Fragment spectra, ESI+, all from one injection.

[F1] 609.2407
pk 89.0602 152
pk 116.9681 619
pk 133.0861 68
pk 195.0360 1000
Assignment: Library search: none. No confident formula. Small ions: 133.0861 C6H13O3+, 89.0602 C4H9O2+. Commonly read as 89.0602 (polyethylene glycol unit), though other structures fit. Retention 2.5 min.

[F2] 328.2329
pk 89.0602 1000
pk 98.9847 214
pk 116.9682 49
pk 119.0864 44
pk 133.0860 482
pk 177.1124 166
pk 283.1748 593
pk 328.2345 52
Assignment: [M+NH4]+ of C14H30O7; best candidate, uncertain: CCOCCOCCOCCOCCOCCOCCO. Likely class: Organooxygen compounds. Estimated probability 0.60. Retention 2.5 min.
Structure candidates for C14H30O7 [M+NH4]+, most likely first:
CCOCCOCCOCCOCCOCCOCCO: 0.60
none of these: 0.40
Fragment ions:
89.0602 = C4H9O2+
119.0864 = C9H11+
133.0860 = C6H13O3+ (C8H21NO4 lost)
177.1124 = C8H17O4+ (C6H17NO3 lost)
328.2345 = precursor

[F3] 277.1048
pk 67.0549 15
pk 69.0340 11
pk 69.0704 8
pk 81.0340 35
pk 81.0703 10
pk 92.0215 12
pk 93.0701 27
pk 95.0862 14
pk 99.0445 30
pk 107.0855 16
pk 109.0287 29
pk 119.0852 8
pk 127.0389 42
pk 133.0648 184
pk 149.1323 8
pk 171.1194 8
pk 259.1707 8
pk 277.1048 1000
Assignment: Likely pentaethylene glycol, OCCOCCOCCOCCOCCO (C10H22O6, [M+K]+). Likely class: Organooxygen compounds. This ion alone may not settle the call. Estimated probability 0.82. Retention 2.2 min.
Fragment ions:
67.0549 = C5H7+
69.0340 = C4H5O+
69.0704 = C5H9+
81.0340 = C5H5O+ (C5H17KO5 lost)
81.0703 = C6H9+ (C4H13KO6 lost)
93.0701 = C7H9+ (C3H13KO6 lost)
95.0862 = C7H11+ (C3H11KO6 lost)
99.0445 = C5H7O2+ (C5H15KO4 lost)
107.0855 = C8H11+ (C2H11KO6 lost)
109.0287 = C6H5O2+ (C4H17KO4 lost)
119.0852 = C9H11+ (CH11KO6 lost)
127.0389 = C6H7O3+ (C4H15KO3 lost)
133.0648 = C9H9O+ (CH13KO5 lost)
277.1048 = precursor

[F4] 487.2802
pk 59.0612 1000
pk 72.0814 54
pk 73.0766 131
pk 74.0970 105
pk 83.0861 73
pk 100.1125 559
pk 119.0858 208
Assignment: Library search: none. No confident formula. Small ions: 119.0858 C9H11+, 100.1125 C6H14N+, 83.0861 C6H11+, 74.0970 C4H12N+, 73.0766 C3H9N2+, 72.0814 C4H10N+. Retention 2.3 min.

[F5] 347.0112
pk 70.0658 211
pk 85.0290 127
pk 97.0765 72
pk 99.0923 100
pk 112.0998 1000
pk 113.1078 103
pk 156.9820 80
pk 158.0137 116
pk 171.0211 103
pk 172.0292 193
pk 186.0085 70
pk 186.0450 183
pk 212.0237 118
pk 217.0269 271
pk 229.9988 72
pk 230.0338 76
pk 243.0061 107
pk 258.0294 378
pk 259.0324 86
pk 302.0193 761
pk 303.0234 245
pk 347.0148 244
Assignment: Reads as iron adduct ion (FeC11H17NO6S+). Estimated probability 0.74. Retention 2.2 min.

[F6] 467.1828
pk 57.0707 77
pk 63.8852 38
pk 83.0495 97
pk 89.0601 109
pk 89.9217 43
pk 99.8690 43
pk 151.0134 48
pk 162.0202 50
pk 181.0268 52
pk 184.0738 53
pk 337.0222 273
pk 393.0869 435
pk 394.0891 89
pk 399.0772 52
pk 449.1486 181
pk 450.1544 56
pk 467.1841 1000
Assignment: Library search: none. No confident formula. Small ions: 89.0601 C4H9O2+, 83.0495 C5H7O+. Commonly read as 89.0601 (polyethylene glycol unit), though other structures fit. Retention 2.3 min.

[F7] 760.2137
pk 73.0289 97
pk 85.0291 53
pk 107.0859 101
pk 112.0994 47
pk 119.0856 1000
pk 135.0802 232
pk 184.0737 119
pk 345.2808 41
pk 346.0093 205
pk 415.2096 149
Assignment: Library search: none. No confident formula. Small ions: 119.0856 C9H11+, 107.0859 C8H11+, 85.0291 C4H5O2+, 73.0289 C3H5O2+. Retention 2.2 min.

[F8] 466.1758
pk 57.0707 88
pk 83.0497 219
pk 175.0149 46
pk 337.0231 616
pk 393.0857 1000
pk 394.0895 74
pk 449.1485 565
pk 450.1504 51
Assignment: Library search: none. No confident formula. Small ions: 83.0497 C5H7O+. Retention 2.2 min.

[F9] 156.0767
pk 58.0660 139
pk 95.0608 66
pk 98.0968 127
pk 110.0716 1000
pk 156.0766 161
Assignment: [M+H]+ of C6H9N3O2; probably histidine, NC(Cc1c[nH]cn1)C(=O)O or a near isomer. Likely class: Carboxylic acids and derivatives. Estimated probability 0.82. Retention 2.5 min.
Structure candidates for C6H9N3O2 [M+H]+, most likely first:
histidine, NC(Cc1c[nH]cn1)C(=O)O: 0.44
none of these: 0.56
Fragment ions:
58.0660 = C3H8N+ (C3H2N2O2 lost)
95.0608 = C5H7N2+ (CH3NO2 lost)
110.0716 = C5H8N3+ (CH2O2 lost)
156.0766 = precursor

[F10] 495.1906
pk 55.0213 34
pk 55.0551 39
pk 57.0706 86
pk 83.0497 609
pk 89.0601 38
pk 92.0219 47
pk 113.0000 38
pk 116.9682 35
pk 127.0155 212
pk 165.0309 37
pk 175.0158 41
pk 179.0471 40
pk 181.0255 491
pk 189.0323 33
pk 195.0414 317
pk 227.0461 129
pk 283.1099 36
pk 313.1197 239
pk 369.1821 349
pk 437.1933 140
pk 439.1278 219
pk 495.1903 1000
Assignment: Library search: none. No confident formula. Small ions: 89.0601 C4H9O2+, 83.0497 C5H7O+. Retention 2.3 min.

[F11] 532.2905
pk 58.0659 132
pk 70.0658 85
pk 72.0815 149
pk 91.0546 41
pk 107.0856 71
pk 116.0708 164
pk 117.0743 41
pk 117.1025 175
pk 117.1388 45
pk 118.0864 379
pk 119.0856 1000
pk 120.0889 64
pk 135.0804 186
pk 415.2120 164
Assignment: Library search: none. Tentative formulas, best first: C29H42NO8+ (75% of fragment height). Assuming C29H42NO8+: peaks explained: 415.2120 C24H31O6+, 135.0804 C9H11O+, 119.0856 C9H11+, 107.0856 C8H11+, 91.0546 C7H7+. Retention 2.1 min.

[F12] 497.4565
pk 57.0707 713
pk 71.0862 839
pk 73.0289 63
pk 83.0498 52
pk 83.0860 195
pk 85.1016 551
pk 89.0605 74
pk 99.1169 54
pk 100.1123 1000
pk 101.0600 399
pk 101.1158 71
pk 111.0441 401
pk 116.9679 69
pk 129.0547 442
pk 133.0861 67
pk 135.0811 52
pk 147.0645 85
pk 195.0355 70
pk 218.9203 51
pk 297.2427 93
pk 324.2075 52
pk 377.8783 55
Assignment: The ion is C31H61O4+. Likely class: Fatty Acyls. Estimated probability 0.92. Retention 2.5 min.
Fragment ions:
57.0707 = C4H9+
71.0862 = C5H11+
73.0289 = C3H5O2+
83.0498 = C5H7O+
83.0860 = C6H11+
85.1016 = C6H13+
99.1169 = C7H15+
101.0600 = C5H9O2+
111.0441 = C6H7O2+
129.0547 = C6H9O3+
135.0811 = C9H11O+
297.2427 = C18H33O3+

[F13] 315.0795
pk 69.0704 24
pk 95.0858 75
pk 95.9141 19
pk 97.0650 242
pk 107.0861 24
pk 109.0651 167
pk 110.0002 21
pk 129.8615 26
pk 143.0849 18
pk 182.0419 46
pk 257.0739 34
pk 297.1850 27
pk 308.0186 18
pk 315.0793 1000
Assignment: Likely EDTA, O=C(O)CN(CCN(CC(=O)O)CC(=O)O)CC(=O)O (C10H16N2O8, [M+Na]+). Likely class: Carboxylic acids and derivatives. This ion alone may not settle the call. Estimated probability 0.88. Retention 2.5 min.
Fragment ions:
69.0704 = C5H9+
95.0858 = C7H11+
97.0650 = C6H9O+
107.0861 = C8H11+
109.0651 = C7H9O+
315.0793 = precursor

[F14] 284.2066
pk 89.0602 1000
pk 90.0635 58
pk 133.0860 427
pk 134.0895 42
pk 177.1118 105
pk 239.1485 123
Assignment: [M+NH4]+ of C12H26O6; best candidate, uncertain: 3,6,9,12,15-Pentaoxaheptadecan-1-ol, CCOCCOCCOCCOCCOCCO. Likely class: Organooxygen compounds. Estimated probability 0.54. Retention 2.5 min.
Structure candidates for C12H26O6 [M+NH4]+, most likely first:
3,6,9,12,15-Pentaoxaheptadecan-1-ol, CCOCCOCCOCCOCCOCCO: 0.54
none of these: 0.46
Fragment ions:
89.0602 = C4H9O2+ (C8H21NO4 lost)
133.0860 = C6H13O3+ (C6H17NO3 lost)

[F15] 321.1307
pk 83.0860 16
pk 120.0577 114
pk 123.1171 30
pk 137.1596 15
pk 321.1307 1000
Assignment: Likely Hexaethylene glycol, OCCOCCOCCOCCOCCOCCO (C12H26O7, [M+K]+). Likely class: Organooxygen compounds. This ion alone may not settle the call. Estimated probability 0.86. Retention 2.4 min.
Fragment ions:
83.0860 = C6H11+
120.0577 = C8H8O+•
123.1171 = C9H15+ (C3H11KO7 lost)
321.1307 = precursor

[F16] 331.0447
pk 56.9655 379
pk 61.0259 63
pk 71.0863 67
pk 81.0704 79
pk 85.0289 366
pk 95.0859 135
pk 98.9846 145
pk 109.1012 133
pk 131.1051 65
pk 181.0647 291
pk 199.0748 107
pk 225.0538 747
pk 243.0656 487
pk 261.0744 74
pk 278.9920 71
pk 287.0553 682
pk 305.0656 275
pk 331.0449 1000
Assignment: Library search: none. No confident formula. Precursor loses CO2 to 287.0553. Small ions: 109.1012 C8H13+, 95.0859 C7H11+, 85.0289 C4H5O2+, 81.0704 C6H9+. Retention 2.4 min.

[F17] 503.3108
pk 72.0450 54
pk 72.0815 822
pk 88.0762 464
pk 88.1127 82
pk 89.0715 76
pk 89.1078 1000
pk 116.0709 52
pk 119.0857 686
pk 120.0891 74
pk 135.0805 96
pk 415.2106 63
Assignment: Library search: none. Tentative formulas, best first: C28H43N2O6+ (83% of fragment height). Small ions: 135.0805 C9H11O+, 119.0857 C9H11+, 116.0709 C5H10NO2+, 89.1078 C4H13N2+, 89.0715 C3H9N2O+, 88.1127 C5H14N+, 88.0762 C4H10NO+, 72.0815 C4H10N+, 72.0450 C3H6NO+. Retention 2.2 min.

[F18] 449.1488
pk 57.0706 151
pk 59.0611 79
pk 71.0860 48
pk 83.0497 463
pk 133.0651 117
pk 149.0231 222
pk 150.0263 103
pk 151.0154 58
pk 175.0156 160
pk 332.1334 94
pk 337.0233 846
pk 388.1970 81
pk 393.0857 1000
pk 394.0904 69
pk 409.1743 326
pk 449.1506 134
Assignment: Best ion formula, uncertain: C19H31O8P2+. Retention 2.3 min.

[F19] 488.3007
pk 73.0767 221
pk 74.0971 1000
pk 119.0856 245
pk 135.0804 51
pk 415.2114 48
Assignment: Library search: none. No confident formula. Small ions: 135.0804 C9H11O+, 119.0856 C9H11+, 74.0971 C4H12N+, 73.0767 C3H9N2+. Retention 2.1 min.

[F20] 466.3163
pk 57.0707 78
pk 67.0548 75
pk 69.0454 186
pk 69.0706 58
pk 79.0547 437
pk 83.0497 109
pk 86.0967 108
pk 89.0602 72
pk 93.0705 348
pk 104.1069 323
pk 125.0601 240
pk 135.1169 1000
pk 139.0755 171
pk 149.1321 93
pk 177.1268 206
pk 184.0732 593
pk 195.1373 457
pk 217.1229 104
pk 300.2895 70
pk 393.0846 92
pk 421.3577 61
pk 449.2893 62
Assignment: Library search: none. No confident formula. Small ions: 135.1169 C10H15+, 125.0601 C7H9O2+, 104.1069 C5H14NO+, 93.0705 C7H9+, 89.0602 C4H9O2+, 86.0967 C5H12N+, 83.0497 C5H7O+, 79.0547 C6H7+, 69.0706 C5H9+, 69.0454 C3H5N2+, 67.0548 C5H7+. Commonly read as 104.1069 (choline), though other structures fit. Retention 2.5 min.

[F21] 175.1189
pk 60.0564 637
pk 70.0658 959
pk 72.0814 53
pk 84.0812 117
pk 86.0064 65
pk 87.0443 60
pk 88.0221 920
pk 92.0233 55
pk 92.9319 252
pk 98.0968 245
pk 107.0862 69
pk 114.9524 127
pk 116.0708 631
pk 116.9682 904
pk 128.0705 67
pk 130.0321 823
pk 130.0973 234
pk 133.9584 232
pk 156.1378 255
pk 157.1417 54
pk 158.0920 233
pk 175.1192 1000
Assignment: Tentatively Arginine, NC(N)=NCCCC(N)C(=O)O or a related isomer (C6H14N4O2, [M+H]+). Retention 2.5 min.

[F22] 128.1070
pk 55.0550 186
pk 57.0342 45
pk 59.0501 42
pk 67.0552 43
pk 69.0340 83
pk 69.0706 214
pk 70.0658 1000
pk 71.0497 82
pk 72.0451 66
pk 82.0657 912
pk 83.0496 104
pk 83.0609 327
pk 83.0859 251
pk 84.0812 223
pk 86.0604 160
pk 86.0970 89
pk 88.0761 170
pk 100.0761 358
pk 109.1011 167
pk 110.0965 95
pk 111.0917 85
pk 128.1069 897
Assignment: Best ion formula, uncertain: C7H14NO+. This spectrum alone may not be enough to confirm it. Estimated probability 0.83. Retention 2.3 min.
Fragment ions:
55.0550 = C4H7+ (C3H7NO lost)
57.0342 = C3H5O+ (C4H9N lost)
59.0501 = C3H7O+ (C4H7N lost)
67.0552 = C5H7+ (C2H7NO lost)
69.0340 = C4H5O+ (C3H9N lost)
69.0706 = C5H9+ (C2H5NO lost)
70.0658 = C4H8N+ (C3H6O lost)
71.0497 = C4H7O+ (C3H7N lost)
72.0451 = C3H6NO+ (C4H8 lost)
82.0657 = C5H8N+ (C2H6O lost)
83.0496 = C5H7O+ (C2H7N lost)
83.0859 = C6H11+ (CH3NO lost)
84.0812 = C5H10N+ (C2H4O lost)
86.0604 = C4H8NO+ (C3H6 lost)
86.0970 = C5H12N+ (C2H2O lost)
88.0761 = C4H10NO+ (C3H4 lost)
100.0761 = C5H10NO+ (C2H4 lost)
110.0965 = C7H12N+ (H2O lost)
128.1069 = precursor

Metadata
Acquired on: Q-Exactive MS
Study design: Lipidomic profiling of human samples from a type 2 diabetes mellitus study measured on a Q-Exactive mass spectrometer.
Sample metadata: run type: pooled QC
Dataset: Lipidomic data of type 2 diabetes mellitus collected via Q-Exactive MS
Tags: metabolomics
Repository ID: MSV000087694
